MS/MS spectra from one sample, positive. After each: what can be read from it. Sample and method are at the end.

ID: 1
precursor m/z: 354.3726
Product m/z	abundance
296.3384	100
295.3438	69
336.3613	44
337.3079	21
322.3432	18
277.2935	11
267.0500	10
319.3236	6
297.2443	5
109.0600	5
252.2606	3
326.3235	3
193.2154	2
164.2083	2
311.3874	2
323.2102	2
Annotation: Best ion formula, uncertain: C23H48NO+. It comes off at 45.5 min.

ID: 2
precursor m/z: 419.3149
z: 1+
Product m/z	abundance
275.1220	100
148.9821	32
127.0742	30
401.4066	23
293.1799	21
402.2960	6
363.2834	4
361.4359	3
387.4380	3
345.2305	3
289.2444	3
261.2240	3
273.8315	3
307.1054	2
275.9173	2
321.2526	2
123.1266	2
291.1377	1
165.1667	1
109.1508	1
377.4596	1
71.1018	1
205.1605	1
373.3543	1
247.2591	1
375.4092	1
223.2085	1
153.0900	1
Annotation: Best ion formula, uncertain: C26H43O4+. Some main peaks are unassigned, so the spectrum may be mixed. It comes off at 45.5 min.

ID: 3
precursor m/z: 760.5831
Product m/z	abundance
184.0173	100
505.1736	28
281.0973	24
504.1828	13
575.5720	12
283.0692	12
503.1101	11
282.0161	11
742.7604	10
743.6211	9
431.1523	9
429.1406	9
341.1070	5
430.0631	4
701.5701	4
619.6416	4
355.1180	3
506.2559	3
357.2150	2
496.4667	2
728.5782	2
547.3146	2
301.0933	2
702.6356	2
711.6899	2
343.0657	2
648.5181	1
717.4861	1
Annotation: Best ion formula, uncertain: C42H83NO8P+. It comes off at 45.6 min.

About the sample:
Species: Homo sapiens
MS platform: LTQ Orbitrap Velos
Study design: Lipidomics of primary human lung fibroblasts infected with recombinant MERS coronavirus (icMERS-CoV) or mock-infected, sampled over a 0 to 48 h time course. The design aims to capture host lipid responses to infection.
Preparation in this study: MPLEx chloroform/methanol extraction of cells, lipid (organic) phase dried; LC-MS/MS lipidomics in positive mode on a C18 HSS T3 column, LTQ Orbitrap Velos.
Sample metadata: time: 0 h; treatment: mock infection (control); method: lipidomics LC-MS/MS, HSST3 column, positive mode; material: primary lung fibroblasts
Title: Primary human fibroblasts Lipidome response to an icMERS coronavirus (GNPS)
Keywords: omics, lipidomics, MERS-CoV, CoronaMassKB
